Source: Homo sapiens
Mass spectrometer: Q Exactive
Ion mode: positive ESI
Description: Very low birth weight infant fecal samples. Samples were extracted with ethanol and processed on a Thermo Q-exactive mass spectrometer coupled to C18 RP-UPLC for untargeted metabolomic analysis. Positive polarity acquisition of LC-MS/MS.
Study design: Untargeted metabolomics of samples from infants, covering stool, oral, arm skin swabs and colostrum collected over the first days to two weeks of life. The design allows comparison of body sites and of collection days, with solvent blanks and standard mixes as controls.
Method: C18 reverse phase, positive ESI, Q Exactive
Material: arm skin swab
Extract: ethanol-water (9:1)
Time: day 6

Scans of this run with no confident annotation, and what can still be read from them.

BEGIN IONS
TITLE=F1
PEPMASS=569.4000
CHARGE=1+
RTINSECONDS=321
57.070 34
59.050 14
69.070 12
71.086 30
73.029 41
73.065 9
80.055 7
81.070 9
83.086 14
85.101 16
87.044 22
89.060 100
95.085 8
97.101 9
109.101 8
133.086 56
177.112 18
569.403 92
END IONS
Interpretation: Ion formula probably C30H58NaO8+. Another ion of the same compound would help confirm this. (p = 0.54).
Peak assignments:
m/z 57.070 C4H9+
m/z 59.050 C3H7O+
m/z 69.070 C5H9+
m/z 71.086 C5H11+
m/z 73.029 C3H5O2+
m/z 73.065 C4H9O+
m/z 81.070 C6H9+
m/z 83.086 C6H11+
m/z 85.101 C6H13+
m/z 87.044 C4H7O2+
m/z 95.085 C7H11+
m/z 97.101 C7H13+
m/z 109.101 C8H13+
m/z 569.403 precursor

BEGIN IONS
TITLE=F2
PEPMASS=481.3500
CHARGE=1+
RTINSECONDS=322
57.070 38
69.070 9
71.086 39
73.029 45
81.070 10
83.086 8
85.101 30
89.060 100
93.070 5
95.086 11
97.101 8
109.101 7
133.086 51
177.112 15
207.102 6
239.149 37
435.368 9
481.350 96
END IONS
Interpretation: Ion C26H50NaO6+, likely [M+Na]+ of C26H50O6; structure open. Another ion of the same compound would help confirm this. (p = 0.79).
Peak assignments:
m/z 57.070 C4H9+
m/z 69.070 C5H9+
m/z 71.086 C5H11+
m/z 73.029 C3H5O2+
m/z 81.070 C6H9+
m/z 83.086 C6H11+
m/z 85.101 C6H13+
m/z 93.070 C7H9+
m/z 95.086 C7H11+
m/z 97.101 C7H13+
m/z 109.101 C8H13+
m/z 207.102 C12H15O3+
m/z 239.149 C10H23O6+
m/z 481.350 precursor

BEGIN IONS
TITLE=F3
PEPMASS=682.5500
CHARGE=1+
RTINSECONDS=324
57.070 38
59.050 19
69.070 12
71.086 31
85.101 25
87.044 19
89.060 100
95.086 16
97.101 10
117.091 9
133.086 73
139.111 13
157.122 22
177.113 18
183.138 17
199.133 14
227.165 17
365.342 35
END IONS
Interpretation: Ion formula probably C36H76NO10+. (p = 0.67).
Chance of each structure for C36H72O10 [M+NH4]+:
0.10 CCCCCCCCC=CCCCCCCCCOCCOCCOCCOCCOCCOCCOCCOCCOCCO
0.90 other
Peak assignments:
m/z 57.070 C4H9+
m/z 59.050 C3H7O+
m/z 69.070 C5H9+
m/z 71.086 C5H11+
m/z 85.101 C6H13+
m/z 87.044 C4H7O2+
m/z 95.086 C7H11+
m/z 97.101 C7H13+
m/z 117.091 C6H13O2+
m/z 139.111 C9H15O+
m/z 157.122 C9H17O2+
m/z 183.138 C11H19O2+
m/z 199.133 C11H19O3+
m/z 227.165 C13H23O3+
m/z 365.342 C24H45O2+

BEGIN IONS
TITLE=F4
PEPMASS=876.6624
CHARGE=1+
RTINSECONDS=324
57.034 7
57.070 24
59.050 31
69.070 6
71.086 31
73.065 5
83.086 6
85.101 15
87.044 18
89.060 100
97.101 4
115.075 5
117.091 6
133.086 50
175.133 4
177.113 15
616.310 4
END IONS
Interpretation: Tentatively CCCCCCCCCCCCCCCCOCCOCCOCCOCCOCCOCCOCCOCCOCCOCCOCCOCCOCCOCCO or a related isomer (C44H90O15, [M+NH4]+). Likely class: Organooxygen compounds. (p = 0.58).
Chance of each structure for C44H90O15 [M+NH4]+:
0.58 CCCCCCCCCCCCCCCCOCCOCCOCCOCCOCCOCCOCCOCCOCCOCCOCCOCCOCCOCCO
0.42 other
Peak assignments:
m/z 57.034 C3H5O+
m/z 57.070 C4H9+
m/z 59.050 C3H7O+
m/z 69.070 C5H9+
m/z 71.086 C5H11+
m/z 73.065 C4H9O+
m/z 83.086 C6H11+
m/z 85.101 C6H13+
m/z 87.044 C4H7O2+
m/z 89.060 C4H9O2+
m/z 97.101 C7H13+
m/z 115.075 C6H11O2+
m/z 117.091 C6H13O2+
m/z 133.086 C6H13O3+
m/z 175.133 C9H19O3+
m/z 177.113 C8H17O4+

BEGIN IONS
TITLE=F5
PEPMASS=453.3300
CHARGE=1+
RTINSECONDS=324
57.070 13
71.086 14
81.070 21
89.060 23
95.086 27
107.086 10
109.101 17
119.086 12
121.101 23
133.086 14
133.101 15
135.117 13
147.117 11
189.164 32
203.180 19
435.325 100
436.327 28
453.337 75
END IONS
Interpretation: Low-mass fragments fit 147.117 C11H15+, 135.117 C10H15+, 133.101 C10H13+, 121.101 C9H13+, 119.086 C9H11+, 109.101 C8H13+, 107.086 C8H11+, 95.086 C7H11+, 89.060 C4H9O2+, 81.070 C6H9+, 71.086 C5H11+, 57.070 C4H9+. Commonly read as 89.060 (polyethylene glycol unit), though other structures fit.

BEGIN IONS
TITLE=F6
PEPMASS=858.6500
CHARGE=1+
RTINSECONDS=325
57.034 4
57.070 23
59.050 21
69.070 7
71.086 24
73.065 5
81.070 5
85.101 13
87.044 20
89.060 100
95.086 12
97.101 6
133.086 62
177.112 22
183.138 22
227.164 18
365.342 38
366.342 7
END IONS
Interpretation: Ion C44H92NO14+, likely [M+NH4]+ of C44H88O14; structure open. (p = 0.76).
Peak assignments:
m/z 57.034 C3H5O+
m/z 57.070 C4H9+
m/z 59.050 C3H7O+
m/z 69.070 C5H9+
m/z 71.086 C5H11+
m/z 73.065 C4H9O+
m/z 81.070 C6H9+
m/z 85.101 C6H13+
m/z 87.044 C4H7O2+
m/z 89.060 C4H9O2+
m/z 95.086 C7H11+
m/z 97.101 C7H13+
m/z 133.086 C6H13O3+
m/z 177.112 C8H17O4+
m/z 183.138 C11H19O2+
m/z 227.164 C13H23O3+
m/z 365.342 C24H45O2+

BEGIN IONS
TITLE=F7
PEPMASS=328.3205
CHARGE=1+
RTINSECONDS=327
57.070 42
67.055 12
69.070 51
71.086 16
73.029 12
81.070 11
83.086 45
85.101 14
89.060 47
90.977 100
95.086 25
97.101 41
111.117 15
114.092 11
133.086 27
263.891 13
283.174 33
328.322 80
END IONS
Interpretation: Ion C20H42NO2+, likely [M+H]+ of C20H41NO2; structure open. (p = 0.76).
Peak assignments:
m/z 57.070 C4H9+
m/z 67.055 C5H7+
m/z 69.070 C5H9+
m/z 71.086 C5H11+
m/z 73.029 C3H5O2+
m/z 81.070 C6H9+
m/z 83.086 C6H11+
m/z 85.101 C6H13+
m/z 95.086 C7H11+
m/z 97.101 C7H13+
m/z 111.117 C8H15+
m/z 114.092 C6H12NO+
m/z 328.322 precursor

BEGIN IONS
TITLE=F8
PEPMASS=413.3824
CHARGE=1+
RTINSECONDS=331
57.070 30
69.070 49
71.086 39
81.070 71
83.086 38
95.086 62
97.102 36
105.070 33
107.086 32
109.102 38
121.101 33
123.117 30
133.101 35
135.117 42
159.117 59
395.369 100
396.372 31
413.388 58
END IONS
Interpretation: Tentative formulas, best first: C26H53OS+, score 0.68. If right, neutral C26H52OS, [M+H]+. If C26H53OS+: fragment formulas: 395.369 C26H51S+, 135.117 C10H15+, 123.117 C9H15+, 121.101 C9H13+, 109.102 C8H13+, 107.086 C8H11+, 97.102 C7H13+, 95.086 C7H11+, 83.086 C6H11+, 81.070 C6H9+, 71.086 C5H11+, 69.070 C5H9+, 57.070 C4H9+.

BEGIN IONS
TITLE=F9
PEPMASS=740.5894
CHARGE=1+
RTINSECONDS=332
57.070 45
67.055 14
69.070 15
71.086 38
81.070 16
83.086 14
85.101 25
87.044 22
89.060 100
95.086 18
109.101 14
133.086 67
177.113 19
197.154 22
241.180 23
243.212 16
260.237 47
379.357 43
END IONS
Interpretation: Low-mass fragments fit 109.101 C8H13+, 95.086 C7H11+, 89.060 C4H9O2+, 87.044 C4H7O2+, 85.101 C6H13+, 83.086 C6H11+, 81.070 C6H9+, 71.086 C5H11+, 69.070 C5H9+, 67.055 C5H7+, 57.070 C4H9+. Commonly read as 89.060 (polyethylene glycol unit), though other structures fit. Tentative formulas, best first: C39H82NO11+, score 0.09.

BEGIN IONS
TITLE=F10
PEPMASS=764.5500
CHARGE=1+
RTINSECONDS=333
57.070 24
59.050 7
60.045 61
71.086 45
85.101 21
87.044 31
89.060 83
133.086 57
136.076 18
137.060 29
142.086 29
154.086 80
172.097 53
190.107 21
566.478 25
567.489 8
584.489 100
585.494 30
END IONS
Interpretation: Ion formula probably C38H79NNaO12+. Another ion of the same compound would help confirm this. (p = 0.81).
Peak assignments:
m/z 57.070 C4H9+
m/z 59.050 C3H7O+
m/z 60.045 C2H6NO+
m/z 71.086 C5H11+
m/z 85.101 C6H13+
m/z 87.044 C4H7O2+
m/z 89.060 C4H9O2+
m/z 133.086 C6H13O3+
m/z 136.076 C8H10NO+
m/z 137.060 C8H9O2+
m/z 142.086 C7H12NO2+
m/z 154.086 C8H12NO2+
m/z 172.097 C8H14NO3+
m/z 190.107 C8H16NO4+
m/z 566.478 C32H65NNaO5+
m/z 584.489 C32H67NNaO6+

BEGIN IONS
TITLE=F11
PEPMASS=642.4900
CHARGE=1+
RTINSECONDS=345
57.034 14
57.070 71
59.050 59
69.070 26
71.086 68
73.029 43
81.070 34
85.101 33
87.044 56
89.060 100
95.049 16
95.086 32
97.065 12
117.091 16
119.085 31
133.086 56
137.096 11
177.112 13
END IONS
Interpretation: Low-mass fragments fit 119.085 C9H11+, 95.086 C7H11+, 89.060 C4H9O2+, 87.044 C4H7O2+, 85.101 C6H13+, 81.070 C6H9+, 73.029 C3H5O2+, 71.086 C5H11+, 69.070 C5H9+, 59.050 C3H7O+, 57.070 C4H9+, 57.034 C3H5O+. Commonly read as 89.060 (polyethylene glycol unit), though other structures fit. Tentative formulas, best first: C36H68NO8+, score 0.18.

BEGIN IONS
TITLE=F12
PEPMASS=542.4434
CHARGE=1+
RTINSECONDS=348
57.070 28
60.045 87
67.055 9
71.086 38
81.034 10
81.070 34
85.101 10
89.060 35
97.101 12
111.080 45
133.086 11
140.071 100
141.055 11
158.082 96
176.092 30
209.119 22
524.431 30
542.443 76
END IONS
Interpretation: Ion formula probably C31H60NO6+. This scan alone may not settle the call. (p = 0.79).
Peak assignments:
m/z 57.070 C4H9+
m/z 67.055 C5H7+
m/z 71.086 C5H11+
m/z 81.034 C5H5O+
m/z 81.070 C6H9+
m/z 85.101 C6H13+
m/z 97.101 C7H13+
m/z 111.080 C7H11O+
m/z 141.055 C7H9O3+
m/z 158.082 C7H12NO3+
m/z 176.092 C7H14NO4+
m/z 209.119 C12H17O3+
m/z 524.431 C31H58NO5+ (loss of H2O)
m/z 542.443 precursor

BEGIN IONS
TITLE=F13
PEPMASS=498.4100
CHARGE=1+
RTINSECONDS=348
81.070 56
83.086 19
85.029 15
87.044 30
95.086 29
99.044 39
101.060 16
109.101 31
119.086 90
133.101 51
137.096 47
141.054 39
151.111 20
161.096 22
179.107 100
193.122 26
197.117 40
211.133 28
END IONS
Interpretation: Low-mass fragments fit 133.101 C10H13+, 119.086 C9H11+, 109.101 C8H13+, 95.086 C7H11+, 87.044 C4H7O2+, 85.029 C4H5O2+, 83.086 C6H11+, 81.070 C6H9+.

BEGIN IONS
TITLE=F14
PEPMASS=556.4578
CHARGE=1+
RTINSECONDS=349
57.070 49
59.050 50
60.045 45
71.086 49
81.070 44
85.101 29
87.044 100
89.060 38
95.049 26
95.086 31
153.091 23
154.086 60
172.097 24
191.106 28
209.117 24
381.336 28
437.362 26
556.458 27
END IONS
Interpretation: Ion formula C32H62NO6+; adduct and structure open. This scan alone may not settle the call. (p = 0.93).
Peak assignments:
m/z 57.070 C4H9+
m/z 59.050 C3H7O+
m/z 71.086 C5H11+
m/z 81.070 C6H9+
m/z 85.101 C6H13+
m/z 87.044 C4H7O2+
m/z 95.049 C6H7O+
m/z 95.086 C7H11+
m/z 153.091 C9H13O2+
m/z 154.086 C8H12NO2+
m/z 172.097 C8H14NO3+
m/z 191.106 C12H15O2+
m/z 209.117 C12H17O3+
m/z 381.336 C24H45O3+
m/z 437.362 C27H49O4+
m/z 556.458 precursor

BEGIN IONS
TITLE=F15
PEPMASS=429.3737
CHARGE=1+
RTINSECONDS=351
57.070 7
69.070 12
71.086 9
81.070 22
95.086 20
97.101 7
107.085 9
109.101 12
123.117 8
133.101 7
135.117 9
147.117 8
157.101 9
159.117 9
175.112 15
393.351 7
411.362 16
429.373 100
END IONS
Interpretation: Tentatively CCC(CCC(C)C1CCC2C3C(=O)C=C4CC(O)CCC4(C)C3CCC12C)C(C)C or a related isomer (C29H48O2, [M+H]+). Likely class: Steroids and steroid derivatives. (p = 0.50).
Chance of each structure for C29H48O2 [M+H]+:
0.24 CCC(CCC(C)C1CCC2C3C(=O)C=C4CC(O)CCC4(C)C3CCC12C)C(C)C
0.10 6alpha-hydroxystigmast-4-en-3-one, CCC(CCC(C)C1CCC2C3CC(O)C4=CC(=O)CCC4(C)C3CCC12C)C(C)C
0.05 CCC(CCC(C)C1CCC2C3C(C=O)=C4CC(O)CCC4(C)C3CCC12C)C(C)C
0.61 other
Peak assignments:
m/z 57.070 C4H9+
m/z 69.070 C5H9+
m/z 71.086 C5H11+
m/z 81.070 C6H9+
m/z 95.086 C7H11+
m/z 97.101 C7H13+
m/z 107.085 C8H11+
m/z 109.101 C8H13+
m/z 123.117 C9H15+
m/z 133.101 C10H13+
m/z 135.117 C10H15+
m/z 147.117 C11H15+
m/z 157.101 C12H13+
m/z 159.117 C12H15+
m/z 175.112 C12H15O+
m/z 393.351 C29H45+ (loss of 2 H2O)
m/z 411.362 C29H47O+ (loss of H2O)
m/z 429.373 precursor

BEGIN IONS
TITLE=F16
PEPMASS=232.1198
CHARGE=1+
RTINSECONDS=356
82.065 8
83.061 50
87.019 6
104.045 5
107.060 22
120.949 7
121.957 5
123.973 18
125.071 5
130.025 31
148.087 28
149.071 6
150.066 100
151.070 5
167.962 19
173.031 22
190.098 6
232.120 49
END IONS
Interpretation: Ion C11H14N5O+, likely [M+H]+ of C11H13N5O; structure open. (p = 0.84).
Peak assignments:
m/z 82.065 C5H8N+
m/z 83.061 C4H7N2+
m/z 107.060 C6H7N2+
m/z 125.071 C6H9N2O+
m/z 148.087 C8H10N3+ (loss of C3H4N2O)
m/z 149.071 C8H9N2O+ (loss of C3H5N3)
m/z 150.066 C7H8N3O+ (loss of C4H6N2)
m/z 190.098 C10H12N3O+ (loss of CH2N2)
m/z 232.120 precursor

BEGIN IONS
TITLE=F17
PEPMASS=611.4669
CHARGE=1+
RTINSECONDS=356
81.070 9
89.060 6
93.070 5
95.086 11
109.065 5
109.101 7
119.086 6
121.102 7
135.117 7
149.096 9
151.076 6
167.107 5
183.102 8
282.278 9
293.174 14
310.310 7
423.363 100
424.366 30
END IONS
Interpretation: Ion formula probably C39H63O5+. The call may need more than this one scan. (p = 0.57).
Peak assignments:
m/z 81.070 C6H9+
m/z 93.070 C7H9+
m/z 95.086 C7H11+
m/z 109.065 C7H9O+
m/z 109.101 C8H13+
m/z 119.086 C9H11+
m/z 121.102 C9H13+
m/z 135.117 C10H15+
m/z 149.096 C10H13O+
m/z 151.076 C9H11O2+
m/z 167.107 C10H15O2+
m/z 183.102 C10H15O3+
m/z 293.174 C17H25O4+
m/z 423.363 C30H47O+

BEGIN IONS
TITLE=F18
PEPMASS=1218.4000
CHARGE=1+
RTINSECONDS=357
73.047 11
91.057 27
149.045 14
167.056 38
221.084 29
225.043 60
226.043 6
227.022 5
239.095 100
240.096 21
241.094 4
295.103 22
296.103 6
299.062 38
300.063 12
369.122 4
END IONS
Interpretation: Reads as siloxane background ion. (p = 0.95)

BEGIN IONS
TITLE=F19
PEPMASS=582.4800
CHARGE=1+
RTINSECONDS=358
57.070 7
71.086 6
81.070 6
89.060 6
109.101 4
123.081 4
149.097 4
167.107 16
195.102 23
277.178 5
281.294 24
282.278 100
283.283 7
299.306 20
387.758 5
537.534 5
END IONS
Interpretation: Low-mass fragments fit 89.060 C4H9O2+, 81.070 C6H9+, 71.086 C5H11+, 57.070 C4H9+.

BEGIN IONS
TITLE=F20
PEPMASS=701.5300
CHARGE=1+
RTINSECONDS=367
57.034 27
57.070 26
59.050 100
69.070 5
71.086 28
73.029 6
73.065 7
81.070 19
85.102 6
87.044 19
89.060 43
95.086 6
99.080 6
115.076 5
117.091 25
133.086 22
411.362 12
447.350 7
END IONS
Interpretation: Low-mass fragments fit 115.076 C6H11O2+, 95.086 C7H11+, 89.060 C4H9O2+, 87.044 C4H7O2+, 85.102 C6H13+, 81.070 C6H9+, 73.065 C4H9O+, 73.029 C3H5O2+, 71.086 C5H11+, 69.070 C5H9+, 59.050 C3H7O+, 57.070 C4H9+, 57.034 C3H5O+. Commonly read as 89.060 (polyethylene glycol unit), though other structures fit.

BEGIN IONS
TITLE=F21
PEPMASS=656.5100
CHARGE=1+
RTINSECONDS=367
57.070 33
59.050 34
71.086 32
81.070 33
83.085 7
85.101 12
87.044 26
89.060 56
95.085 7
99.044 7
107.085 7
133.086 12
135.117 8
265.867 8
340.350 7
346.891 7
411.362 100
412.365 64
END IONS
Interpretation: Ion C37H70NO8+, likely [M+NH4]+ of C37H66O8; structure open. This scan alone may not settle the call. (p = 0.80).
Peak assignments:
m/z 57.070 C4H9+
m/z 59.050 C3H7O+
m/z 71.086 C5H11+
m/z 81.070 C6H9+
m/z 83.085 C6H11+
m/z 85.101 C6H13+
m/z 87.044 C4H7O2+
m/z 95.085 C7H11+
m/z 99.044 C5H7O2+
m/z 107.085 C8H11+
m/z 135.117 C10H15+

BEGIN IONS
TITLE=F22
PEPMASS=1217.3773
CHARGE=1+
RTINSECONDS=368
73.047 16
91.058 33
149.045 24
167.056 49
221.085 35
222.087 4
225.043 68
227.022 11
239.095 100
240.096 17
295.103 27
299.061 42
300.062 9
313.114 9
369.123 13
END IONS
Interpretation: Reads as siloxane background ion. (p = 0.95)

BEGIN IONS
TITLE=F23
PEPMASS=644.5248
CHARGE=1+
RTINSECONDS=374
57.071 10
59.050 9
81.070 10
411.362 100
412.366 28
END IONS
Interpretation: Low-mass fragments fit 81.070 C6H9+, 59.050 C3H7O+, 57.071 C4H9+.

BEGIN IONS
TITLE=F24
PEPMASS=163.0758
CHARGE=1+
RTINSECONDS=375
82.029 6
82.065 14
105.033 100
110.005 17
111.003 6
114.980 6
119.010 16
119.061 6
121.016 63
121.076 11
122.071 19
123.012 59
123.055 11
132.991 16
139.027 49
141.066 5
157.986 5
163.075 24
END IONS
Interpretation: Ion formula C10H11O2+; adduct and structure open.

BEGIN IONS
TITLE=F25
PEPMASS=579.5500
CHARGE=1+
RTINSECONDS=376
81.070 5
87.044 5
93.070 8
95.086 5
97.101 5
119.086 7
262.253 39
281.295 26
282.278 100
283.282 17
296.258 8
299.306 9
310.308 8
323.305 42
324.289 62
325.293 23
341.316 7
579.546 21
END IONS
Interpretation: Ion formula probably C36H71N2O3+. This scan alone may not settle the call. (p = 0.63).
Peak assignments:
m/z 81.070 C6H9+
m/z 87.044 C4H7O2+
m/z 93.070 C7H9+
m/z 95.086 C7H11+
m/z 97.101 C7H13+
m/z 119.086 C9H11+
m/z 262.253 C18H32N+
m/z 281.295 C18H37N2+
m/z 282.278 C18H36NO+
m/z 296.258 C18H34NO2+
m/z 299.306 C18H39N2O+
m/z 323.305 C20H39N2O+
m/z 324.289 C20H38NO2+
m/z 341.316 C20H41N2O2+
m/z 579.546 precursor
